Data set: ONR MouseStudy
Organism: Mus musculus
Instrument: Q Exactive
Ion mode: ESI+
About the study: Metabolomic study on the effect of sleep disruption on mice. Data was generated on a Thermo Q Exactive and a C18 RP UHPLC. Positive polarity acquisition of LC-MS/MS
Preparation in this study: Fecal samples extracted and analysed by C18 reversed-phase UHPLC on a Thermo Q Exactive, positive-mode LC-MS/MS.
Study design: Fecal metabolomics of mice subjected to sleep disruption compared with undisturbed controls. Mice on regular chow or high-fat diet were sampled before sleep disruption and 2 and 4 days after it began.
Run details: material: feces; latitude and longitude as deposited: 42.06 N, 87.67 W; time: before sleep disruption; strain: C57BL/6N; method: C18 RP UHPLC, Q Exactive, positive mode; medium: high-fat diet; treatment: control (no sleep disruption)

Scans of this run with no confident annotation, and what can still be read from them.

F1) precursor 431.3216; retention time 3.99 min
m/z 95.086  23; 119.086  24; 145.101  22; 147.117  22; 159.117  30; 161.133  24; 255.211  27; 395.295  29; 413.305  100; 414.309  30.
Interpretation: Low-mass fragments fit 161.133 C12H17+, 159.117 C12H15+, 147.117 C11H15+, 145.101 C11H13+, 119.086 C9H11+, 95.086 C7H11+.

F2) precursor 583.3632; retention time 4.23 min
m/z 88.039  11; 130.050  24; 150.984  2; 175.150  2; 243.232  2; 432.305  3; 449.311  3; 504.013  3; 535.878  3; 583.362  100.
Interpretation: Ion formula probably C33H52NaO7+. Another ion of the same compound would help confirm this.

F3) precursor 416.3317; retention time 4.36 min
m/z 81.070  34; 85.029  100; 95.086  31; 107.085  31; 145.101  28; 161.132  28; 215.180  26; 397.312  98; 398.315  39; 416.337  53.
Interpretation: Low-mass fragments fit 161.132 C12H17+, 145.101 C11H13+, 107.085 C8H11+, 95.086 C7H11+, 85.029 C4H5O2+, 81.070 C6H9+.

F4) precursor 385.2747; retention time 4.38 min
m/z 81.070  9 C6H9+; 85.029  21 C4H5O2+; 121.101  25 C9H13+; 145.101  9 C11H13+; 157.102  11 C12H13+; 232.929  34; 266.203  10 C20H26+•; 367.262  71 C25H35O2+ (loss of H2O); 368.266  11; 385.273  100 C25H37O3+ precursor.
Interpretation: Ion formula probably C25H37O3+.

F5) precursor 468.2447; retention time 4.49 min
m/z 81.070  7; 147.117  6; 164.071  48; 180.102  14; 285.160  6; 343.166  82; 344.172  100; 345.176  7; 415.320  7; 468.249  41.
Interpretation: Ion formula probably C20H38NO11+. This spectrum alone may not be enough to confirm it. Much of the strong signal is not assigned to this ion.

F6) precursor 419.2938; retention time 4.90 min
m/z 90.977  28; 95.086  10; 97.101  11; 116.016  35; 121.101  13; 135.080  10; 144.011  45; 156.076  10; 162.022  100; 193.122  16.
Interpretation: Ranked ion formulas (unconfirmed): C21H43N2O4S+ 0.11. Low-mass fragments fit 156.076 C6H10N3O2+, 135.080 C9H11O+, 121.101 C9H13+, 97.101 C7H13+, 95.086 C7H11+.

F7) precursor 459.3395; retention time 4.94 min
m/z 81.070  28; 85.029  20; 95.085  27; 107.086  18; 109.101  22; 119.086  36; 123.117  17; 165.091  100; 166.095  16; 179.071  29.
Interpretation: Low-mass fragments fit 123.117 C9H15+, 119.086 C9H11+, 109.101 C8H13+, 107.086 C8H11+, 95.085 C7H11+, 85.029 C4H5O2+, 81.070 C6H9+.

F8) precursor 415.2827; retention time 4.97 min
m/z 81.070  7 C6H9+; 95.086  8 C7H11+; 107.085  7 C8H11+; 109.101  6 C8H13+; 119.086  31 C9H11+; 135.117  6 C10H15+; 355.264  7 C24H35O2+ (loss of H5NaO2); 357.279  35 C24H37O2+ (loss of H3NaO2); 397.311  11; 415.281  100 C24H40NaO4+ precursor.
Interpretation: Tentatively Deoxycholic acid, CC(CCC(=O)O)C1CCC2C3CCC4CC(O)CCC4(C)C3CC(O)C12C (C24H40O4, [M+Na]+).
Chance of each structure for C24H40O4 [M+Na]+: Deoxycholic acid, CC(CCC(=O)O)C1CCC2C3CCC4CC(O)CCC4(C)C3CC(O)C12C, p=0.63; not listed, p=0.37

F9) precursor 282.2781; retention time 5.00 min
m/z 57.071  27 C4H9+; 69.070  17 C5H9+; 81.070  20 C6H9+; 83.086  25 C6H11+; 95.086  19 C7H11+; 133.065  79; 134.068  8; 242.284  40; 252.269  19 C17H34N+ (loss of CH2O); 282.279  100 C18H36NO+ precursor.
Interpretation: C18H36NO+; most likely C18H35NO as [M+H]+. No structure assigned.

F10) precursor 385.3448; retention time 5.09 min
m/z 69.070  6 C5H9+; 84.081  100 C5H10N+; 85.028  15 C4H5O2+; 90.977  9; 95.086  16 C7H11+; 130.086  7 C6H12NO2+; 135.117  9 C10H15+; 147.114  6; 322.309  9; 385.343  36 C22H45N2O3+ precursor.
Interpretation: C22H45N2O3+; most likely C22H44N2O3 as [M+H]+. No structure assigned. Likely class: Carboxylic acids and derivatives.
Chance of each structure for C22H44N2O3 [M+H]+: 2-amino-6-(hexadecanoylamino)hexanoic acid, CCCCCCCCCCCCCCCC(=O)NCCCCC(N)C(=O)O, p=0.18; Lys-C16:0, CCCCCCCCCCCCCCCC(=O)NC(CCCCN)C(=O)O, p=0.12; not listed, p=0.70

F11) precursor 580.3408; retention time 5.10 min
m/z 69.070  16 C5H9+; 76.022  56 C2H6NS+; 81.070  60 C6H9+; 95.086  10 C7H11+; 109.101  16 C8H13+; 121.101  11 C9H13+; 162.022  66 C5H8NO3S+; 179.048  100; 233.060  27; 308.089  13 C13H14N3O6+.
Interpretation: Tentatively CC(C)=CCCC(C)=CCCC(C)=CCCC(C)=CCSCC(NC(=O)CCC(N)C(=O)O)C(=O)NCC(=O)O or a related isomer (C30H49N3O6S, [M+H]+).
Chance of each structure for C30H49N3O6S [M+H]+: CC(C)=CCCC(C)=CCCC(C)=CCCC(C)=CCSCC(NC(=O)CCC(N)C(=O)O)C(=O)NCC(=O)O, p=0.51; CC(C)=CCCC(C)=CCCC(C)=CCCC(C)=CCNC(CCC(=O)NC(CS)C(=O)NCC(=O)O)C(=O)O, p=0.08; not listed, p=0.41

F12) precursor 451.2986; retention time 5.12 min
m/z 76.022  44 C2H6NS+; 81.070  57 C6H9+; 90.977  15; 95.086  32 C7H11+; 107.086  14 C8H11+; 109.101  34 C8H13+; 123.117  17 C9H15+; 135.117  41 C10H15+; 162.022  80 C5H8NO3S+; 179.049  100.
Interpretation: Ion formula probably C25H43N2O3S+. Likely class: Carboxylic acids and derivatives.

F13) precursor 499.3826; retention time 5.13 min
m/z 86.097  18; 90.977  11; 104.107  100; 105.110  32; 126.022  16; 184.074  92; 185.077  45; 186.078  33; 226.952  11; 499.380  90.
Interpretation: Low-mass fragments fit 104.107 C5H14NO+, 86.097 C5H12N+. Possible markers: 104.107 (choline).
